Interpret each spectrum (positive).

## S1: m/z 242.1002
m/z = 55.055 ab = 0.133 annotation = C4H7+
m/z = 58.066 ab = 0.120 annotation = C3H8N+
m/z = 70.066 ab = 0.515 annotation = C4H8N+
m/z = 72.081 ab = 0.745 annotation = C4H10N+
m/z = 74.006 ab = 0.108
m/z = 74.024 ab = 0.250 annotation = C2H4NO2+
m/z = 82.066 ab = 0.293 annotation = C5H8N+
m/z = 84.045 ab = 0.140 annotation = C4H6NO+
m/z = 84.081 ab = 0.574 annotation = C5H10N+
m/z = 86.097 ab = 0.238 annotation = C5H12N+
m/z = 98.984 ab = 0.183
m/z = 112.051 ab = 0.203
m/z = 120.011 ab = 0.255
m/z = 127.050 ab = 0.157
m/z = 128.071 ab = 0.266 annotation = C6H10NO2+
m/z = 151.983 ab = 0.216
m/z = 198.112 ab = 0.109
m/z = 242.099 ab = 1.000 annotation = C9H17NNaO5+ (precursor)
Annotation: Tentative composition C9H17NNaO5+. Observed at 38 s.
Candidates for C9H17NO5 [M+Na]+, with the chance of each: pantothenic acid, CC(C)(CO)C(O)C(=O)NCCC(=O)O (0.12); something else (0.88)

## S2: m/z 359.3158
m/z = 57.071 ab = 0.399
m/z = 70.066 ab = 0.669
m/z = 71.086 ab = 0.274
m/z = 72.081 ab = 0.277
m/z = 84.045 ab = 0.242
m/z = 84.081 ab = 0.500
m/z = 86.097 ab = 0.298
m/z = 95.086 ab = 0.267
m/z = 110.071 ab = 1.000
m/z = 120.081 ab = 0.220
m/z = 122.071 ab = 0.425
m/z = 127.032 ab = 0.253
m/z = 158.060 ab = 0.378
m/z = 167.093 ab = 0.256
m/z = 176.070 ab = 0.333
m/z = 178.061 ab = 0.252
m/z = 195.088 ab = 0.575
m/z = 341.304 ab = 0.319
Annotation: Fragments with one fitting formula: 122.071 C6H8N3+, 120.081 C8H10N+, 110.071 C5H8N3+, 95.086 C7H11+, 86.097 C5H12N+, 84.081 C5H10N+, 84.045 C4H6NO+, 72.081 C4H10N+, 71.086 C5H11+, 70.066 C4H8N+, 57.071 C4H9+. Formula: undetermined. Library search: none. Observed at 38 s.

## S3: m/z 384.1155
m/z = 70.066 ab = 0.352 annotation = C4H8N+
m/z = 81.070 ab = 0.187 annotation = C6H9+
m/z = 84.045 ab = 0.087 annotation = C4H6NO+
m/z = 84.081 ab = 0.202 annotation = C5H10N+
m/z = 95.086 ab = 0.149 annotation = C7H11+
m/z = 97.065 ab = 0.111 annotation = C6H9O+
m/z = 109.065 ab = 0.119 annotation = C7H9O+
m/z = 110.072 ab = 0.163 annotation = C5H8N3+
m/z = 120.081 ab = 0.168 annotation = C8H10N+
m/z = 132.076 ab = 0.140 annotation = C4H10N3O2+
m/z = 136.062 ab = 0.207
m/z = 162.077 ab = 0.332
m/z = 188.056 ab = 0.126
m/z = 192.051 ab = 0.176
m/z = 234.062 ab = 0.139
m/z = 252.072 ab = 1.000
m/z = 253.075 ab = 0.097
m/z = 384.114 ab = 0.258 annotation = C14H18N5O8+ (precursor)
Annotation: [M+H]+ of C14H17N5O8, probably S-N6-succinyladenosine, O=C(O)CC(Nc1ncnc2c1ncn2C1OC(CO)C(O)C1O)C(=O)O. Observed at 38 s.
Candidates for C14H17N5O8 [M+H]+, with the chance of each: S-N6-succinyladenosine, O=C(O)CC(Nc1ncnc2c1ncn2C1OC(CO)C(O)C1O)C(=O)O (0.87); something else (0.13)

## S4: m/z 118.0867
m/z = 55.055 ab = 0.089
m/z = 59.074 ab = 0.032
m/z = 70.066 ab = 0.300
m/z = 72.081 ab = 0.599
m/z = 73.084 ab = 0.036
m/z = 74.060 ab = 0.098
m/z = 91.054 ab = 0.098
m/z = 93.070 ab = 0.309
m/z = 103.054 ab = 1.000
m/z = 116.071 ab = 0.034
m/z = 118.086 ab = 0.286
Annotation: Ion formula C5H12NO2+; adduct and structure open. Some main peaks are unassigned, so the spectrum may be mixed. Observed at 40 s.

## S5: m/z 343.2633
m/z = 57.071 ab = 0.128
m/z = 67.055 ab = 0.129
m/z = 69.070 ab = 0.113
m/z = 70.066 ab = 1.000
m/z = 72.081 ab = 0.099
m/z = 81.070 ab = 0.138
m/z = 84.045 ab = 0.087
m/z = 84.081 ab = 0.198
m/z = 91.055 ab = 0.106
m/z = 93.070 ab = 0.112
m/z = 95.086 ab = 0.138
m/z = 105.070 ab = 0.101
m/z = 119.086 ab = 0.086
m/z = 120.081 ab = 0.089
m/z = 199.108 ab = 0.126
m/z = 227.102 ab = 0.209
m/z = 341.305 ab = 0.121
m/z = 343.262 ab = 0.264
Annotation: Fragments with one fitting formula: 120.081 C8H10N+, 119.086 C9H11+, 105.070 C8H9+, 95.086 C7H11+, 93.070 C7H9+, 91.055 C7H7+, 84.081 C5H10N+, 84.045 C4H6NO+, 81.070 C6H9+, 72.081 C4H10N+, 70.066 C4H8N+, 69.070 C5H9+, 67.055 C5H7+, 57.071 C4H9+. Formula: undetermined. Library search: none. Observed at 41 s.

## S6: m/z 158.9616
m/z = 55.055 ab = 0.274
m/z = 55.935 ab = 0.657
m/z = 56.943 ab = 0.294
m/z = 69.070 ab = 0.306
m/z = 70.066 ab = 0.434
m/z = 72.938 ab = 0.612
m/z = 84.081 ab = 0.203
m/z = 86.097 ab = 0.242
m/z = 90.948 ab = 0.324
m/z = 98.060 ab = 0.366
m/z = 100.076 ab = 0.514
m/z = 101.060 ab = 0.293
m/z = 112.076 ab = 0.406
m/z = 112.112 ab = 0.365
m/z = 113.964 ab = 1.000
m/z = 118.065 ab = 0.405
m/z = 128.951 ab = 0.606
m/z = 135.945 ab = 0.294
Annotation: Likely inorganic or metal-containing ion. Observed at 41 s.

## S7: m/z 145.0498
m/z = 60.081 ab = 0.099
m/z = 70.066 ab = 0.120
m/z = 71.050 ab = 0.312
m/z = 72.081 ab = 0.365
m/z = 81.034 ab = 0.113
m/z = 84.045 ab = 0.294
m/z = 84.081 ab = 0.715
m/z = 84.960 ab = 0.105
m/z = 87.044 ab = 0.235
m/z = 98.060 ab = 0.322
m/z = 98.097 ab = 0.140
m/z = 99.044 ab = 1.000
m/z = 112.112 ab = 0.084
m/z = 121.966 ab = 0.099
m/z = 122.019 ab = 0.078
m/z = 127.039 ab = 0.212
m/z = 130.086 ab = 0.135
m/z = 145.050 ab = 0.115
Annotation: Mass differences fit H2O to 127.039, CH2O2 to 99.044, CH2O2 + H2O to 81.034, C2H2O3 to 71.050. Fragments with one fitting formula: 99.044 C5H7O2+, 87.044 C4H7O2+, 84.045 C4H6NO+, 81.034 C5H5O+, 71.050 C4H7O+. Formula: undetermined. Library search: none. Observed at 42 s.

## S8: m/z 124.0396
m/z = 78.034 ab = 0.086 annotation = C5H4N+ (loss of CH2O2)
m/z = 80.050 ab = 0.722 annotation = C5H6N+ (loss of CO2)
m/z = 81.053 ab = 0.033
m/z = 84.960 ab = 0.123
m/z = 95.049 ab = 0.025
m/z = 96.045 ab = 0.210 annotation = C5H6NO+ (loss of CO)
m/z = 96.069 ab = 0.025
m/z = 106.029 ab = 0.044 annotation = C6H4NO+ (loss of H2O)
m/z = 108.012 ab = 0.064
m/z = 124.039 ab = 1.000 annotation = C6H6NO2+ (precursor)
Annotation: [M+H]+ of C6H5NO2; a weak lead is nicotinic acid, O=C(O)c1cccnc1 or something close to it. Observed at 43 s.
Candidates for C6H5NO2 [M+H]+, with the chance of each: nicotinic acid, O=C(O)c1cccnc1 (0.44); something else (0.56)

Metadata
Organism: Mus musculus
Instrument: Q Exactive Plus
Health: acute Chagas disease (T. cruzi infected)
Material: large intestine tissue
Intestine segment position: C
Time: 10 days of treatment
Treatment: benznidazole
Project: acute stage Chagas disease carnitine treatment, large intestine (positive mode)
